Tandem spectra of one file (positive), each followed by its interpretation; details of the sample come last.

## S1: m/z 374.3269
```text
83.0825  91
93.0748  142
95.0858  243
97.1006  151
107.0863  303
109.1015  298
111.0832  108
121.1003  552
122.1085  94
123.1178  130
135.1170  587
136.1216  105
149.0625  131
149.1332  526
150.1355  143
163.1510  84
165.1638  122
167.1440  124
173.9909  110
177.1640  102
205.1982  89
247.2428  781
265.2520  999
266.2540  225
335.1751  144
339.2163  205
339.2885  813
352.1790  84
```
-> Tentative composition C21H44NO4+. Another ion of the same compound would help confirm this. RT = 8.1 min

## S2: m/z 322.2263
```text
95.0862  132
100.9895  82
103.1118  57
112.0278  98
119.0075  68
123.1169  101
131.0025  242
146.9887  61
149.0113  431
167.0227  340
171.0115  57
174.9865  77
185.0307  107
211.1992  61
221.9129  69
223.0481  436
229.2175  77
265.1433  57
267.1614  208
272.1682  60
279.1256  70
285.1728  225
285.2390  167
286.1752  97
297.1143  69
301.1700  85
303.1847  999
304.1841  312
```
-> Low-mass fragments fit 123.1169 C9H15+, 103.1118 C6H15O+, 95.0862 C7H11+. RT = 7.3 min

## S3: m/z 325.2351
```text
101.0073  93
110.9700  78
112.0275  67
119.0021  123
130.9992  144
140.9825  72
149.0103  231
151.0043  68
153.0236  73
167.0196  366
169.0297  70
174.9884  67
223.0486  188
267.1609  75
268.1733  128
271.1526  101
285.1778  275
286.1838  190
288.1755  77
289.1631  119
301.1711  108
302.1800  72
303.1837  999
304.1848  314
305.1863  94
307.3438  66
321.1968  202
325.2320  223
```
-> Composition C17H34NaO4+; not identified further. Another ion of the same compound would help confirm this. Some main peaks are unassigned, so the spectrum may be mixed. RT = 7.2 min

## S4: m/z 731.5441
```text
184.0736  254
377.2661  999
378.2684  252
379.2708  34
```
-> Composition C42H76NaO8+; not identified further. RT = 7.8 min

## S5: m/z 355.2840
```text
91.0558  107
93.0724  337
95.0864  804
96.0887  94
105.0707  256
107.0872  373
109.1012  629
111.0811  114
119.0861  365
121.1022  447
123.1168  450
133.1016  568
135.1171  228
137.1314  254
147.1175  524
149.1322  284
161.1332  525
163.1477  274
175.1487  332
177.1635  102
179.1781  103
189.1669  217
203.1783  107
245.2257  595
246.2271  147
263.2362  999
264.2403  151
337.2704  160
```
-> Composition C21H39O4+; not identified further. RT = 7.6 min.
Peak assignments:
- 95.0864: C7H11+
- 105.0707: C8H9+
- 109.1012: C8H13+
- 111.0811: C7H11O+
- 119.0861: C9H11+
- 121.1022: C9H13+
- 123.1168: C9H15+
- 133.1016: C10H13+
- 135.1171: C10H15+
- 147.1175: C11H15+
- 149.1322: C11H17+
- 161.1332: C12H17+
- 175.1487: C13H19+

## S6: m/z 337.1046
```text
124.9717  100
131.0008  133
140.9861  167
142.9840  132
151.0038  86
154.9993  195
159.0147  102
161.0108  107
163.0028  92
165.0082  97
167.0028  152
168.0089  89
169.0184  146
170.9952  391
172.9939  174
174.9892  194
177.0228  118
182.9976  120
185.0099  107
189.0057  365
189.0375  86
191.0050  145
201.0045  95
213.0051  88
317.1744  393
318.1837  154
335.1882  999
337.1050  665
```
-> Tentative composition C18H18NaO5+. Another ion of the same compound would help confirm this. Some main peaks are unassigned, so the spectrum may be mixed. RT = 7.8 min

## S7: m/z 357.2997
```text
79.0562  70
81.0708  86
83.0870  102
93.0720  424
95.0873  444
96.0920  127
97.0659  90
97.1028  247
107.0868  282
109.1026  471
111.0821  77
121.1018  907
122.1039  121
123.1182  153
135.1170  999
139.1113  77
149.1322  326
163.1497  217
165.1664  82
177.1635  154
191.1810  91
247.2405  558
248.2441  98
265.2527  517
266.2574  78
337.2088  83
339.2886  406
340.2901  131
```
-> C21H41O4+; most likely C21H40O4 as [M+H]+. No structure assigned. This scan alone may not settle the call. RT = 8.1 min.
Peak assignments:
- 81.0708: C6H9+
- 97.0659: C6H9O+
- 107.0868: C8H11+
- 121.1018: C9H13+
- 123.1182: C9H15+
- 135.1170: C10H15+
- 149.1322: C11H17+
- 163.1497: C12H19+
- 177.1635: C13H21+
- 191.1810: C14H23+
- 265.2527: C18H33O+ (C3H8O3 lost)

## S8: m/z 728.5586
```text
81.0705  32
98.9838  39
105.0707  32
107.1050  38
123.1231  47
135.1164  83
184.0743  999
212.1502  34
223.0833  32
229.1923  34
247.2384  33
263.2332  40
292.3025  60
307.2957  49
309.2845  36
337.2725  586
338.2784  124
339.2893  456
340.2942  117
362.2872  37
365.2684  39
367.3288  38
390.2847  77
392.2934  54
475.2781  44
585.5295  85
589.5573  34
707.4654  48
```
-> Composition C41H79NO7P+; not identified further. This scan alone may not settle the call. RT = 9.6 min.
Peak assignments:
- 135.1164: C10H15+
- 184.0743: C5H15NO4P+
- 339.2893: C21H39O3+
- 392.2934: C20H43NO4P+

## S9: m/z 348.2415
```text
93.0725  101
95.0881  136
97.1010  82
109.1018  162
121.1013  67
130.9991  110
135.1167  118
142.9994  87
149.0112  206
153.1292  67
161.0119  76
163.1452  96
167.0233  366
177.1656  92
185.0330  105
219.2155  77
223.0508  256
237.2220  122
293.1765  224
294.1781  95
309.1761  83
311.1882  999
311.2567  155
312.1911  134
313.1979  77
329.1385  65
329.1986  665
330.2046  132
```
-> Low-mass fragments fit 163.1452 C7H19N2O2+, 135.1167 C10H15+, 121.1013 C9H13+, 109.1018 C8H13+, 97.1010 C7H13+. RT = 7.4 min

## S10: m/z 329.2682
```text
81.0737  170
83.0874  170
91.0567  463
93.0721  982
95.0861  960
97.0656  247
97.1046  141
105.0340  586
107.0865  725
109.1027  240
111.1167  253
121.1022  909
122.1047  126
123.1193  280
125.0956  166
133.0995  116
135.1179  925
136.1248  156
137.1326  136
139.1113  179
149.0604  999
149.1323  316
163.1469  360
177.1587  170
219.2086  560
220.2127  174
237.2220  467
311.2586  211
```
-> Composition C19H37O4+; not identified further. RT = 7.4 min.
Peak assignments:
- 95.0861: C7H11+
- 97.0656: C6H9O+
- 105.0340: C7H5O+
- 107.0865: C8H11+
- 111.1167: C8H15+
- 121.1022: C9H13+
- 135.1179: C10H15+
- 137.1326: C10H17+
- 149.1323: C11H17+
- 237.2220: C16H29O+ (C3H8O3 lost)
- 311.2586: C19H35O3+ (H2O lost)

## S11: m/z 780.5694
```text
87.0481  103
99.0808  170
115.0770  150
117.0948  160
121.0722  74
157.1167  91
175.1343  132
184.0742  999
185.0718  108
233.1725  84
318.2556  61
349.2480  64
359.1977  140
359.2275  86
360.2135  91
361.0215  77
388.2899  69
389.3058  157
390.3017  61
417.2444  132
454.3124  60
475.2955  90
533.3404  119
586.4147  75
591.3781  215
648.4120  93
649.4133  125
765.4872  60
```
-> Tentative composition C43H84KNO6P+. Another ion of the same compound would help confirm this. RT = 9.9 min.
Peak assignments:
- 99.0808: C6H11O+
- 175.1343: C9H19O3+
- 389.3058: C25H41O3+
- 390.3017: C24H40NO3+
- 475.2955: C23H49KO5P+
- 533.3404: C26H55KO6P+

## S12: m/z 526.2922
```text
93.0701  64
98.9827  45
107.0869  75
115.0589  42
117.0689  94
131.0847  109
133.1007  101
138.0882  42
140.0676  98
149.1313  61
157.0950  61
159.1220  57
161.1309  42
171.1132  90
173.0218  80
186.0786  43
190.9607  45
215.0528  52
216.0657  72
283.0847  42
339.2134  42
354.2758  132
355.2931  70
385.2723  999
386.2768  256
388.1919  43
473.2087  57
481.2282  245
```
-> Composition C27H45NO7P+; not identified further. RT = 6.3 min

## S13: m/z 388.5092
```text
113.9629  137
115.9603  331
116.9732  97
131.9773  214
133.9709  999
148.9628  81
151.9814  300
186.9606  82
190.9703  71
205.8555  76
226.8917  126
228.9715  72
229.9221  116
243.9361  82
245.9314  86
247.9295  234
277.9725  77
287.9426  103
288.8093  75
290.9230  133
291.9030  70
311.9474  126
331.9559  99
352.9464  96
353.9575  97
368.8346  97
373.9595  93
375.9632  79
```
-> Reads as inorganic or metal-containing ion. RT = 12.4 min

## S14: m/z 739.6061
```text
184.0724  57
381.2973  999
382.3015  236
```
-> Composition C42H84NaO8+; not identified further. RT = 8.6 min

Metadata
Organism or sample type: Homo sapiens
Instrument: maXis
Extract: methanol-water (4:1)
Clinical group: healthy
Method: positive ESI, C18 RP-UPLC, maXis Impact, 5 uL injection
Material: breast milk
Tags: breast milk, GNPS, SEED CMI
